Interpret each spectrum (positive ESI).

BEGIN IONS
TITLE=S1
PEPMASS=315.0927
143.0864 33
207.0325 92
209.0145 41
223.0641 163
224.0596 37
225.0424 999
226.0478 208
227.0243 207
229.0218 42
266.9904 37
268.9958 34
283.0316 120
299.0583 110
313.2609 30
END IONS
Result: Reads as siloxane background ion. Estimated probability 0.95. Eluted at 9.3 min.

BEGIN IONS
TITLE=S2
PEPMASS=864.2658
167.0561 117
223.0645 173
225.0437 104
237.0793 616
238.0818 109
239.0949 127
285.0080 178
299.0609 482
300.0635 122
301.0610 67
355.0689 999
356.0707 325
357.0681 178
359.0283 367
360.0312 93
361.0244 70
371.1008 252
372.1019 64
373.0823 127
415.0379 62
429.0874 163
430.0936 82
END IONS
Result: Reads as siloxane background ion. Estimated probability 0.95. Eluted at 10.7 min.

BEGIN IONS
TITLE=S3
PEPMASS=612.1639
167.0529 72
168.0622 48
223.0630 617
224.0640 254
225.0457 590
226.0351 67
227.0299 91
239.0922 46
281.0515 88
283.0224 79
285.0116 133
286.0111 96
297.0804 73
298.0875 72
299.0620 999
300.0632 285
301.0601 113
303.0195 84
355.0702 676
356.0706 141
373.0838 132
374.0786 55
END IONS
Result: Reads as siloxane background ion. Estimated probability 0.95. Eluted at 9.5 min.

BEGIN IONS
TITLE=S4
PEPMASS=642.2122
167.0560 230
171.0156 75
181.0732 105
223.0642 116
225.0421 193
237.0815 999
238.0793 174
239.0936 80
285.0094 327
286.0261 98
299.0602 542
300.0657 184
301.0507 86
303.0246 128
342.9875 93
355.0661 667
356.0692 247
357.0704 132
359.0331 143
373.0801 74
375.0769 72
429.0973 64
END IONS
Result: Reads as siloxane background ion. Estimated probability 0.95. Eluted at 9.5 min.

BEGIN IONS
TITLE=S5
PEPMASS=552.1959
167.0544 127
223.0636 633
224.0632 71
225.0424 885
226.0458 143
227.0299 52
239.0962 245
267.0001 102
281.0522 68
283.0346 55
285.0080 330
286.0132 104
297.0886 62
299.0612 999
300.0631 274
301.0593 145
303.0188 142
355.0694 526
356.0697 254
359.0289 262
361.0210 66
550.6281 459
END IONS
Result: Reads as siloxane background ion. Estimated probability 0.95. Eluted at 9.5 min.

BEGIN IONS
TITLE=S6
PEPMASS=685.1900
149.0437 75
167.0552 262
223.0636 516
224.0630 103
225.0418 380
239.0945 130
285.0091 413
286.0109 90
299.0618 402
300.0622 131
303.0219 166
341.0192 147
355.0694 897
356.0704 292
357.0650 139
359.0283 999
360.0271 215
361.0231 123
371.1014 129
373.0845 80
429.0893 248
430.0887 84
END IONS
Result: Reads as siloxane background ion. Estimated probability 0.95. Eluted at 9.3 min.

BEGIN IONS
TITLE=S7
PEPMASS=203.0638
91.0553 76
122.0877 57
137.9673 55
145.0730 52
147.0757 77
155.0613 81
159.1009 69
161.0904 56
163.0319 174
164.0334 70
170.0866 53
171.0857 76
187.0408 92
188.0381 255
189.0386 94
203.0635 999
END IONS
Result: Ion formula probably C11H11N2S+. Eluted at 12.1 min.

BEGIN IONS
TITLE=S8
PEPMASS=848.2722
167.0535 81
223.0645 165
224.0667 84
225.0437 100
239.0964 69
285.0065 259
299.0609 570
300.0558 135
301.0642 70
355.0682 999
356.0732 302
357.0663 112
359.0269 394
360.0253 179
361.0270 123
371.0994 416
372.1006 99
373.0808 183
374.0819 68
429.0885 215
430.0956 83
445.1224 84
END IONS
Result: Reads as siloxane background ion. Estimated probability 0.95. Eluted at 11.2 min.

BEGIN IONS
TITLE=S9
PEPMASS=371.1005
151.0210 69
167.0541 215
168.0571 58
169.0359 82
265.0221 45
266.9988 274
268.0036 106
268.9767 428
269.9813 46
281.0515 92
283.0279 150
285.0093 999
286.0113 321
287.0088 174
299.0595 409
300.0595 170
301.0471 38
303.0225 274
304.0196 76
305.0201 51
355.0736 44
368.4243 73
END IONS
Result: Reads as siloxane background ion. Estimated probability 0.95. Eluted at 8.8 min.

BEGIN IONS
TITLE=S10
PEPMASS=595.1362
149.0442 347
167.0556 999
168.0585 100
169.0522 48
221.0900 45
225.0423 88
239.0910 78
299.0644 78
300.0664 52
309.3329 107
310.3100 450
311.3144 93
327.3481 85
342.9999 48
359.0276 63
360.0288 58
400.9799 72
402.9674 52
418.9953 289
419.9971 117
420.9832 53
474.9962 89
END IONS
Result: Reads as siloxane background ion. Estimated probability 0.95. Eluted at 9.9 min.

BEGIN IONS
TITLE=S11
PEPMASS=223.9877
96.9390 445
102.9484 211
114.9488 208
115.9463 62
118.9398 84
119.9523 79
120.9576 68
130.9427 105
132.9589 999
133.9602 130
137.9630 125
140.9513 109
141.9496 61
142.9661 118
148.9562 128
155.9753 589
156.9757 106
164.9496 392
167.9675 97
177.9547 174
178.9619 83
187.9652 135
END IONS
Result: Reads as inorganic or metal-containing ion. Estimated probability 0.80. Eluted at 12.2 min.

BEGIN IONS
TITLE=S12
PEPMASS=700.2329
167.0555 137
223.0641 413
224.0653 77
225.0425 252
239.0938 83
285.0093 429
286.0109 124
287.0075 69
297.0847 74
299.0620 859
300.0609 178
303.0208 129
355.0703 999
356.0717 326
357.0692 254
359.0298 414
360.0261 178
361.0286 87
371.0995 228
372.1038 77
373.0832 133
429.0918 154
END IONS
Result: Reads as siloxane background ion. Estimated probability 0.95. Eluted at 10.3 min.

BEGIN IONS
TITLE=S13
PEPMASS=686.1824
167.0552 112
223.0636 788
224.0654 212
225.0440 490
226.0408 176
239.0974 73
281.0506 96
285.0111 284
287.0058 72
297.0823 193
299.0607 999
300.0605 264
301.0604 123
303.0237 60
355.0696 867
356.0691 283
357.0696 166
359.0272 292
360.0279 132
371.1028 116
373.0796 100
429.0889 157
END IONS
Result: Reads as siloxane background ion. Estimated probability 0.95. Eluted at 9.9 min.

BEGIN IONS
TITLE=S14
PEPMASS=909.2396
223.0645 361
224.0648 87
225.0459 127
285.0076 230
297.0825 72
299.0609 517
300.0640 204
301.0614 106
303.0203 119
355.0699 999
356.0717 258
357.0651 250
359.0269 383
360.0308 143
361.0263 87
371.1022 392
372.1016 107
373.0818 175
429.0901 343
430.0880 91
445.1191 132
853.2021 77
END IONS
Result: Reads as siloxane background ion. Estimated probability 0.95. Eluted at 11.2 min.

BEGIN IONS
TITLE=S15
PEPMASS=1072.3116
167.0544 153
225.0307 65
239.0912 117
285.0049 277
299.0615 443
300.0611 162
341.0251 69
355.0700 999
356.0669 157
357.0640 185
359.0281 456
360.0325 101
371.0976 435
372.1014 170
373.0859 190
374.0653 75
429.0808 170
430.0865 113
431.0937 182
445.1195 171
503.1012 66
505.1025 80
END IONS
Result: Reads as siloxane background ion. Estimated probability 0.95. Eluted at 11.3 min.

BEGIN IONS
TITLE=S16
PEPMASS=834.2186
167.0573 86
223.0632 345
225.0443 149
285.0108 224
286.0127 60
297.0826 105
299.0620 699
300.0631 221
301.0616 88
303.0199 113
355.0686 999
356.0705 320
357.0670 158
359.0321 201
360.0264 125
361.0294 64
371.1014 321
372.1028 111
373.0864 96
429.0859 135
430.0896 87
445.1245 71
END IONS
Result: Reads as siloxane background ion. Estimated probability 0.95. Eluted at 10.7 min.

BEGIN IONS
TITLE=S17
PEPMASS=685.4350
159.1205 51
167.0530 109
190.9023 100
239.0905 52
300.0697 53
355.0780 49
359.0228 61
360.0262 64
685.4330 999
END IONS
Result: Ion formula C42H63NaO4P+; adduct and structure open. Another ion of the same compound would help confirm this. Eluted at 9.8 min.

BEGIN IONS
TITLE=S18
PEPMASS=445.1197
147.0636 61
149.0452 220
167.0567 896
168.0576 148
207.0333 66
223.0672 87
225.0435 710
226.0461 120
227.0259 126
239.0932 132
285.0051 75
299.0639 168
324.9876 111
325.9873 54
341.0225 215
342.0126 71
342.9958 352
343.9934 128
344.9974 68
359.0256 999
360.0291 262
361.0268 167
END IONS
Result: Reads as siloxane background ion. Estimated probability 0.95. Eluted at 10.3 min.

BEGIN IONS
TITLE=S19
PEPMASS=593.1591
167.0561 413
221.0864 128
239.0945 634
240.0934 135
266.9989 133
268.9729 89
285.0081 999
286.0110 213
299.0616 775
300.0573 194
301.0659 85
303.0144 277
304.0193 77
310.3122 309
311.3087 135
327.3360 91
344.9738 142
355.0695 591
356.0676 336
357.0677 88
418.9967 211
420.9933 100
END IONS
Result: Reads as siloxane background ion. Estimated probability 0.95. Eluted at 10.6 min.

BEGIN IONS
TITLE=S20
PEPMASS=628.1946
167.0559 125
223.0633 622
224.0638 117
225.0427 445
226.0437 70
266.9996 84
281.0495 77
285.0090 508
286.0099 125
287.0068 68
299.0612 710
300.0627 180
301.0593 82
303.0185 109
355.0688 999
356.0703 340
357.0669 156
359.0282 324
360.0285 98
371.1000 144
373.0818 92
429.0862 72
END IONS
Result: Reads as siloxane background ion. Estimated probability 0.95. Eluted at 8.8 min.

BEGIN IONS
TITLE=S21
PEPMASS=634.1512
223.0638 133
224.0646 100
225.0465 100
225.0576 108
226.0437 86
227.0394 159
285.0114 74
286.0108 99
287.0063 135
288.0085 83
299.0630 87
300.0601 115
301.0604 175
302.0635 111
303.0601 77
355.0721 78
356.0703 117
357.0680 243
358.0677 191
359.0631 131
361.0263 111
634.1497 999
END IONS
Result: Tentative formulas, best first: C30H29NNaO13+, score 0.09. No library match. Eluted at 8.8 min.

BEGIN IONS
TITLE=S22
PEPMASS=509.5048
225.2333 44 C14H29N2+
226.2165 298 C14H28NO+
253.2614 150 C16H33N2+
254.2469 963 C16H32NO+
255.2511 194
271.2726 106 C16H35N2O+
281.2907 81
282.2809 999
283.2870 118
299.3058 99 C18H39N2O+
309.3281 49 C20H41N2+
310.3116 156 C20H40NO+ loss of C12H25NO
311.3181 61
509.5023 50 C32H65N2O2+ precursor
END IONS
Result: Ion formula C32H65N2O2+; adduct and structure open. Class: Fatty Acyls. Estimated probability 0.99. Eluted at 10.5 min.

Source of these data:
Instrument: maXis
Study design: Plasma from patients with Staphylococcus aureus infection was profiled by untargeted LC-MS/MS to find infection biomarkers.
Sample metadata: run type: blank
Study: S aureus infection biomarkers
